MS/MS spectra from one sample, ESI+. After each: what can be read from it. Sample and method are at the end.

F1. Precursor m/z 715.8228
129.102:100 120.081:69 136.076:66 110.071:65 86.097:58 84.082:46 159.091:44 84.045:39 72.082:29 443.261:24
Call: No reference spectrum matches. No confident formula. Small ions: 136.076 C8H10NO+, 129.102 C6H13N2O+, 120.081 C8H10N+, 110.071 C5H8N3+. Often a marker: 136.076 (tyrosine immonium), 120.081 (phenylalanine immonium), 110.071 (histidine immonium); isomers are possible. tR 283 s.

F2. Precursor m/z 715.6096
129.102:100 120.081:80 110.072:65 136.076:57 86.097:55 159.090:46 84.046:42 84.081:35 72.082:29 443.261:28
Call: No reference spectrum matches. No confident formula. Small ions: 136.076 C8H10NO+, 129.102 C6H13N2O+, 120.081 C8H10N+. Often a marker: 136.076 (tyrosine immonium), 120.081 (phenylalanine immonium); isomers are possible. tR 283 s.

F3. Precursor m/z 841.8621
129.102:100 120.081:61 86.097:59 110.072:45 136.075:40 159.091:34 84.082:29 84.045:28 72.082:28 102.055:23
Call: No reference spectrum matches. No confident formula. Small ions: 136.075 C8H10NO+, 129.102 C6H13N2O+, 120.081 C8H10N+, 102.055 C4H8NO2+. Often a marker: 136.075 (tyrosine immonium), 120.081 (phenylalanine immonium); isomers are possible. tR 284 s.

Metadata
MS platform: maXis
Run type: blank
Title: Rat Pelvic Floor Muscles Test Dataset Upload 2
Keywords: rat, pelvic floor muscles, pregnancy
